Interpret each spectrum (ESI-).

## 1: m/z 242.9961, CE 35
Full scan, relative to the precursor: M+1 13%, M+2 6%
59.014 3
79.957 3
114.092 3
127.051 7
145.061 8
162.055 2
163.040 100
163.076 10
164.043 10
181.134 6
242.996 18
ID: Neutral losses: SO3 to 163.040. Ranked ion formulas (unconfirmed): C9H7O6S- (score 0.80, explains 37%). The first would be C9H8O6S as [M-H]-. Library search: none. Elutes at 354 s.

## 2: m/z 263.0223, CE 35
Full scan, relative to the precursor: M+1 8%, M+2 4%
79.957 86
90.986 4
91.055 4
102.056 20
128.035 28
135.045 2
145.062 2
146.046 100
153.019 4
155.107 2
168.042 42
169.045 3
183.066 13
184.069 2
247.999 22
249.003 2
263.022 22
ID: Ion C9H11O7S-, likely [M-H]- of C9H12O7S; structure open. Class: Organic sulfuric acids and derivatives. Estimated probability 0.94. Elutes at 356 s.
Assigned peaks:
- m/z 263.022 precursor
- m/z 247.999 C8H8O7S-•
- m/z 183.066 C9H11O4- loss of SO3
- m/z 168.042 C8H8O4-•
- m/z 153.019 C7H5O4-
- m/z 91.055 C7H7-
- m/z 90.986 C2H3O2S-
Chance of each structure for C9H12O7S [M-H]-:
- 0.11 (3,4,5-trimethoxyphenyl) hydrogen sulfate, COc1cc(OS(=O)(=O)O)cc(OC)c1OC (in silico)
- 0.89 not listed

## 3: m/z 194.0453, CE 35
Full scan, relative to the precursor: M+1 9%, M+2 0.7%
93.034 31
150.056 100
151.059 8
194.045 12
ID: [M-H]- of C9H9NO4; a weak lead is Salicyluric acid, O=C(O)CNC(=O)c1ccccc1O or something close to it. Class: Carboxylic acids and derivatives. Estimated probability 0.55. Elutes at 363 s.
Assigned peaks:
- m/z 194.045 precursor
- m/z 150.056 C8H8NO2- loss of CO2
- m/z 93.034 C6H5O-
Chance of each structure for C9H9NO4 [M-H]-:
- 0.35 Salicyluric acid, O=C(O)CNC(=O)c1ccccc1O
- 0.05 4-Hydroxyhippuric acid, O=C(O)CNC(=O)c1ccc(O)cc1
- 0.60 not listed

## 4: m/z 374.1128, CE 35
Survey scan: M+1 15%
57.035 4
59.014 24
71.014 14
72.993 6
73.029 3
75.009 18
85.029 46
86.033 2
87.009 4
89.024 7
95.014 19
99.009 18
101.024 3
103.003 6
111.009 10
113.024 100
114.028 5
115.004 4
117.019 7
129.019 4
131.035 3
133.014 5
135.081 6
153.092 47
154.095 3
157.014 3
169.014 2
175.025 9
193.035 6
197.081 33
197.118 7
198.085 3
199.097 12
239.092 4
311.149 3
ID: Ranked ion formulas (unconfirmed): C12H26NO8P2- (score 0.51, explains 97%). If C12H26NO8P2-: main product ions: 199.097 C10H15O4-, 197.118 C11H17O3-, 197.081 C10H13O4-, 153.092 C9H13O2-, 135.081 C9H11O-, 133.014 C4H5O5-, 129.019 C5H5O4-, 117.019 C4H5O4-, 115.004 C4H3O4-, 113.024 C5H5O3-, 111.009 C5H3O3-, 103.003 C3H3O4-, 99.009 C4H3O3-, 95.014 C5H3O2-, 89.024 C3H5O3-, 85.029 C4H5O2-, 75.009 C2H3O3-, 72.993 C2HO3-, 71.014 C3H3O2-, 59.014 C2H3O2-. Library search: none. Elutes at 365 s.

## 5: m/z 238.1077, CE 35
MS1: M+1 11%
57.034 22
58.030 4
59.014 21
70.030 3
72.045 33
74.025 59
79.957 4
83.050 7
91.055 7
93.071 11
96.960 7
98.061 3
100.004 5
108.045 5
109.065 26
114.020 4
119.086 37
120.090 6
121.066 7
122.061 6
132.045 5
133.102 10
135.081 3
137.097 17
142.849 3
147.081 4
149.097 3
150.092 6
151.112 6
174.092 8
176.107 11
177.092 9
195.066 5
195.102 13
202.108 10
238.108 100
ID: A weak lead: FA 10:3;O amide of glycine, C12H17NO4, [M-H]-. Estimated probability 0.51. Elutes at 367 s.
Assigned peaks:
- m/z 238.108 precursor
- m/z 195.102 C11H15O3- loss of HNCO
- m/z 195.066 C10H11O4- loss of C2H5N
- m/z 177.092 C11H13O2- loss of CH3NO2
- m/z 176.107 C11H14NO- loss of CH2O3
- m/z 174.092 C11H12NO- loss of CH2O2 + H2O
- m/z 151.112 C10H15O- loss of C2HNO3
- m/z 150.092 C9H12NO- loss of C3H4O3
- m/z 149.097 C10H13O- loss of C2H3NO3
- m/z 147.081 C10H11O- loss of C2H5NO3
- m/z 137.097 C9H13O-
- m/z 135.081 C9H11O-
- m/z 133.102 C10H13-
- m/z 132.045 C8H6NO-
- m/z 122.061 C7H8NO-
- m/z 121.066 C8H9O-
- m/z 119.086 C9H11-
- m/z 114.020 C4H4NO3-
- m/z 109.065 C7H9O-
- m/z 108.045 C6H6NO-
- m/z 100.004 C3H2NO3-
- m/z 98.061 C5H8NO-
- m/z 93.071 C7H9-
- m/z 91.055 C7H7-
- m/z 83.050 C5H7O-
- m/z 74.025 C2H4NO2-
- m/z 72.045 C3H6NO-
- m/z 70.030 C3H4NO-
- m/z 59.014 C2H3O2-
- m/z 58.030 C2H4NO-
- m/z 57.034 C3H5O-

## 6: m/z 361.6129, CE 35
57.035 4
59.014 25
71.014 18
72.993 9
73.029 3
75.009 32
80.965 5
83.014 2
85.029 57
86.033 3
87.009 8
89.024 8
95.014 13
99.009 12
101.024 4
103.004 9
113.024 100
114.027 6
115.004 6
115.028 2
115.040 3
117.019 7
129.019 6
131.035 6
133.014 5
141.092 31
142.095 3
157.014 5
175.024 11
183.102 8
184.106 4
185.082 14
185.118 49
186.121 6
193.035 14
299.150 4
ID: Low-mass fragments fit 157.014 C6H5O5-, 141.092 C8H13O2-, 131.035 C5H7O4-, 129.019 C5H5O4-, 117.019 C4H5O4-, 115.004 C4H3O4-, 113.024 C5H5O3-, 103.004 C3H3O4-, 99.009 C4H3O3-, 95.014 C5H3O2-, 89.024 C3H5O3-, 87.009 C3H3O3-, 85.029 C4H5O2-, 75.009 C2H3O3-, 72.993 C2HO3-, 71.014 C3H3O2-, 59.014 C2H3O2-. Often a marker: 113.024 (hexuronic acid or hexose fragment); isomers are possible. Formula: undetermined. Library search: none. Elutes at 369 s.

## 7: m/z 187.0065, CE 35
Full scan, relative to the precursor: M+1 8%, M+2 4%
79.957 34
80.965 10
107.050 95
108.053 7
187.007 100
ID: [M-H]- of C7H8O4S, probably p-Cresol sulfate, Cc1ccc(OS(=O)(=O)O)cc1. Class: Organic sulfuric acids and derivatives. Estimated probability 0.74. Elutes at 377 s.
Assigned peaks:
- m/z 187.007 precursor
- m/z 107.050 C7H7O- loss of SO3
- m/z 80.965 HO3S-
Chance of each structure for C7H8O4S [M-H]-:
- 0.74 p-Cresol sulfate, Cc1ccc(OS(=O)(=O)O)cc1
- 0.05 o-cresol sulfate, Cc1ccccc1OS(=O)(=O)O
- 0.21 not listed

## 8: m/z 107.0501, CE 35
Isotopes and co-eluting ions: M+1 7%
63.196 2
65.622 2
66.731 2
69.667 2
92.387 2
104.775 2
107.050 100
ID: Composition C7H7O-; not identified further. Possibly formed in the source. Elutes at 377 s.

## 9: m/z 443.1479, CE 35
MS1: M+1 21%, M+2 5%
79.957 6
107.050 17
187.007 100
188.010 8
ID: Ranked ion formulas (unconfirmed): C19H27N2O8S- (score 0.89, explains 100%). The first would be C19H28N2O8S as [M-H]-. If C19H27N2O8S-: assigned ions: 187.007 C7H7O4S-, 107.050 C7H7O-. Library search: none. Elutes at 377 s.

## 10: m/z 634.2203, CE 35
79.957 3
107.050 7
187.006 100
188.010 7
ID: Low-mass fragments fit 107.050 C7H7O-. Ranked ion formulas (unconfirmed): C33H36N3O8S- (score 0.12, explains 100%). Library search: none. Elutes at 378 s.

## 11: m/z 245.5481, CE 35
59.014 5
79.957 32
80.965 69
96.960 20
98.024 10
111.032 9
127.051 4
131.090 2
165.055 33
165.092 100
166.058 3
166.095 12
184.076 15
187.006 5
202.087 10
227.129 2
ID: Formula: undetermined. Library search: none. Elutes at 379 s.

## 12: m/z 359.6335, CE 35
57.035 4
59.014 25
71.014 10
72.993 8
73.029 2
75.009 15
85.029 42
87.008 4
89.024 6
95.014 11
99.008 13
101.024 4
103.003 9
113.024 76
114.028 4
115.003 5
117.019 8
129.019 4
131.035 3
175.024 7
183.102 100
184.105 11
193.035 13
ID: Low-mass fragments fit 117.019 C4H5O4-, 113.024 C5H5O3-, 103.003 C3H3O4-, 99.008 C4H3O3-, 95.014 C5H3O2-, 89.024 C3H5O3-, 85.029 C4H5O2-, 75.009 C2H3O3-, 72.993 C2HO3-, 71.014 C3H3O2-, 59.014 C2H3O2-. Often a marker: 113.024 (hexuronic acid or hexose fragment); isomers are possible. Formula: undetermined. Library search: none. Elutes at 381 s.

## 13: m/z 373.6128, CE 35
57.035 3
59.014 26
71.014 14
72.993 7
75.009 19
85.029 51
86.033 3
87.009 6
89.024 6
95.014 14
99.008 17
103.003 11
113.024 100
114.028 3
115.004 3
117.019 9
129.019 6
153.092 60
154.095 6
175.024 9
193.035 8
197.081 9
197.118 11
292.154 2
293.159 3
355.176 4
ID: Low-mass fragments fit 153.092 C9H13O2-, 129.019 C5H5O4-, 117.019 C4H5O4-, 113.024 C5H5O3-, 103.003 C3H3O4-, 99.008 C4H3O3-, 95.014 C5H3O2-, 89.024 C3H5O3-, 87.009 C3H3O3-, 85.029 C4H5O2-, 75.009 C2H3O3-, 72.993 C2HO3-, 71.014 C3H3O2-, 59.014 C2H3O2-. Often a marker: 113.024 (hexuronic acid or hexose fragment); isomers are possible. Formula: undetermined. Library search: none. Elutes at 389 s.

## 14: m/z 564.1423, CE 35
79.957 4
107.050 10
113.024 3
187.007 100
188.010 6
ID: Low-mass fragments fit 107.050 C7H7O-. Ranked ion formulas (unconfirmed): C28H26N3O8S- (score 0.12, explains 100%). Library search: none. Elutes at 389 s.

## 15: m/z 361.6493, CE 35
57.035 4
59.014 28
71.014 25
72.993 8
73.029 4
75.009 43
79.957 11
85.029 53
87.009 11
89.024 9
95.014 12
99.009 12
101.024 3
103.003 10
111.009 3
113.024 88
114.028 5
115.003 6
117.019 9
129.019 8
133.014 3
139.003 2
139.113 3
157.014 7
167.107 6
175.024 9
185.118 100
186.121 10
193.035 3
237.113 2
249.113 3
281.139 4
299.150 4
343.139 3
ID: Low-mass fragments fit 157.014 C6H5O5-, 129.019 C5H5O4-, 117.019 C4H5O4-, 115.003 C4H3O4-, 113.024 C5H5O3-, 103.003 C3H3O4-, 99.009 C4H3O3-, 95.014 C5H3O2-, 89.024 C3H5O3-, 87.009 C3H3O3-, 85.029 C4H5O2-, 75.009 C2H3O3-, 72.993 C2HO3-, 71.014 C3H3O2-, 59.014 C2H3O2-. Often a marker: 113.024 (hexuronic acid or hexose fragment); isomers are possible. Formula: undetermined. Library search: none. Elutes at 392 s.

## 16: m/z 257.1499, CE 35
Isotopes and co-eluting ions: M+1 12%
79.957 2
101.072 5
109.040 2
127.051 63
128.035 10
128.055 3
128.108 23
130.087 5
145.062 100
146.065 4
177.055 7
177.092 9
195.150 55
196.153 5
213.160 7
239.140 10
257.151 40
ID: [M-H]- of C12H22N2O4, probably Gln-C7:0, CCCCCCC(=O)NC(CCC(N)=O)C(=O)O. Class: Carboxylic acids and derivatives. Estimated probability 0.75. Elutes at 396 s.
Assigned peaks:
- m/z 257.151 precursor
- m/z 239.140 C12H19N2O3- loss of H2O
- m/z 213.160 C11H21N2O2- loss of CO2
- m/z 195.150 C11H19N2O- loss of CH2O3
- m/z 177.092 C11H13O2- loss of CH8N2O2
- m/z 145.062 C5H9N2O3-
- m/z 130.087 C6H12NO2-
- m/z 128.108 C7H14NO-
- m/z 128.035 C5H6NO3-
- m/z 127.051 C5H7N2O2-
- m/z 101.072 C4H9N2O-
Chance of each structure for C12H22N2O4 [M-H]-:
- 0.75 Gln-C7:0, CCCCCCC(=O)NC(CCC(N)=O)C(=O)O
- 0.05 4-methylhexanoylglutamine, CCC(C)CCC(=O)NC(CCC(N)=O)C(=O)O
- 0.20 not listed

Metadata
MS platform: Thermo Orbitrap Exploris 480
Preparation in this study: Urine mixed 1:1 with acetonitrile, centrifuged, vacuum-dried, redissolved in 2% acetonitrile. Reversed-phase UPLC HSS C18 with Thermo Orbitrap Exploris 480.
Run type: pooled QC
Sample metadata: material: Urine; chromatography: Reversed phase; ACQUITY UPLC HSS C18 (100 x 2.1mm,1.8um)
Study: Urine Metabolite Profiling in Indian Male Population at High Altitude using Liquid Chromatography – Mass Spectrometry: A Longitudinal Pilot Study
